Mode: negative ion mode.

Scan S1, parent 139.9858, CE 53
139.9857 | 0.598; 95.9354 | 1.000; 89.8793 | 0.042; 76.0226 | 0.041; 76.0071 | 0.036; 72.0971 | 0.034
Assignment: Likely inorganic or metal-containing ion. Eluted at 10.0 min.

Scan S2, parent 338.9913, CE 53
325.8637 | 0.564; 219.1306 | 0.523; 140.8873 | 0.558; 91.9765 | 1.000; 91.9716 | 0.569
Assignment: Likely inorganic or metal-containing ion. Eluted at 11.2 min.

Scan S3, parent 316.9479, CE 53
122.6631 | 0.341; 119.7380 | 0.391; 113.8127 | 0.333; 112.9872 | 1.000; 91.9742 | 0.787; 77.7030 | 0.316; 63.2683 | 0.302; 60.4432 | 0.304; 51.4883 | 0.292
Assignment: Probably not a sample metabolite as such: salt cluster ion, C5HO6F6Na2-. This scan alone may not settle the call. Eluted at 12.0 min.

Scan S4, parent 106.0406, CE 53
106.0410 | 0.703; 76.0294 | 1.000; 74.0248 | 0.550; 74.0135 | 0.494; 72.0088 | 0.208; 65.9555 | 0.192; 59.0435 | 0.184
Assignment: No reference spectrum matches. Formula: undetermined. Mass differences fit CH2O to 76.0294. Eluted at 12.2 min.

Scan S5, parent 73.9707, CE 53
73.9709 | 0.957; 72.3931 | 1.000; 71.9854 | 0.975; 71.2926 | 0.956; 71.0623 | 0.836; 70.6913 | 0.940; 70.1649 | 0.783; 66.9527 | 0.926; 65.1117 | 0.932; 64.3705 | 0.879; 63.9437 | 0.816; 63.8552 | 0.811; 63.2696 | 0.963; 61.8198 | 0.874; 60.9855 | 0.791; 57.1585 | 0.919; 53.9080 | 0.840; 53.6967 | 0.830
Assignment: Likely inorganic or metal-containing ion. Eluted at 12.6 min.

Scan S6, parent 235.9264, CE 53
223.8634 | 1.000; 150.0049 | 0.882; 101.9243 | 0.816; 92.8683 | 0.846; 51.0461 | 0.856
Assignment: Likely inorganic or metal-containing ion. Eluted at 13.4 min.

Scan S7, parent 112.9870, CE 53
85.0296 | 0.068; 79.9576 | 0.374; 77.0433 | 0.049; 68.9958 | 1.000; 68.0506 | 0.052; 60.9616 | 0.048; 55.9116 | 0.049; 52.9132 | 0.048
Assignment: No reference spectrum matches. Formula: undetermined. Eluted at 15.0 min.

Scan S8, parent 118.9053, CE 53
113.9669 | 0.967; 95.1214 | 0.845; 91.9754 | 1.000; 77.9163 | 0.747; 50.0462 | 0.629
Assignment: Likely inorganic or metal-containing ion. Eluted at 15.3 min.

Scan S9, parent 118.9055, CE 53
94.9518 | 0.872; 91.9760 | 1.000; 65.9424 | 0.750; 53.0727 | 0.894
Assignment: Likely inorganic or metal-containing ion. Eluted at 16.3 min.

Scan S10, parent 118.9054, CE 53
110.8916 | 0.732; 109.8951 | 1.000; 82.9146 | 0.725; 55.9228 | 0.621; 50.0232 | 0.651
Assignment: Likely inorganic or metal-containing ion. Eluted at 22.8 min.

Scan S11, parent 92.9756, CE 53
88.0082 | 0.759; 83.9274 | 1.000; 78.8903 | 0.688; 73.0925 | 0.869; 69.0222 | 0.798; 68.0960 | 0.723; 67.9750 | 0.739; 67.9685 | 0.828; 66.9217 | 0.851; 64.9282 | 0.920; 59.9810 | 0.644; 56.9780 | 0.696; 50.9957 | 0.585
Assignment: Likely inorganic or metal-containing ion. Eluted at 23.1 min.

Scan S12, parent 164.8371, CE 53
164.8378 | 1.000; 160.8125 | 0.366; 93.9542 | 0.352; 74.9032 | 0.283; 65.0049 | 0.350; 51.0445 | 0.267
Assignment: Likely inorganic or metal-containing ion. Eluted at 25.2 min.

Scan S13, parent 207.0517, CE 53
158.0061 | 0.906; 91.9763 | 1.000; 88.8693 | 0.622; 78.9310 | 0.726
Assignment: Ion formula probably C8H15O2S2-. Much of the strong signal is not assigned to this ion. Eluted at 26.9 min.

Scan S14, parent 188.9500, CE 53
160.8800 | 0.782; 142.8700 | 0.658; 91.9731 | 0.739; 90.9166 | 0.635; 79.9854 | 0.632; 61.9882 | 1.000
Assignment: Likely inorganic or metal-containing ion. The spectrum may be mixed. Eluted at 27.7 min.

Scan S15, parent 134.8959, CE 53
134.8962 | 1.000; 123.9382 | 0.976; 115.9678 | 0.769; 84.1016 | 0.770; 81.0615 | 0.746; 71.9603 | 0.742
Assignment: Likely inorganic or metal-containing ion. The spectrum may be mixed. Eluted at 29.2 min.

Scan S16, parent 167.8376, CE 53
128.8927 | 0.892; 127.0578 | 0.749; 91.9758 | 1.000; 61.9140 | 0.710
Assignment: Likely inorganic or metal-containing ion. Eluted at 29.9 min.

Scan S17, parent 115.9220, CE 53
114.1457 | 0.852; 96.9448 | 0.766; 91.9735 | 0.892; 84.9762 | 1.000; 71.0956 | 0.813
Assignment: Likely inorganic or metal-containing ion. Eluted at 30.4 min.

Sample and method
Source: Rattus norvegicus
Instrument: Thermo Q Exactive Orbitrap
Material: serum
Time: 3 weeks treatment
Dose: 15 mg/kg/day
Health: control (group housed)
Treatment: fluoxetine
Sample: group: Control
Dataset: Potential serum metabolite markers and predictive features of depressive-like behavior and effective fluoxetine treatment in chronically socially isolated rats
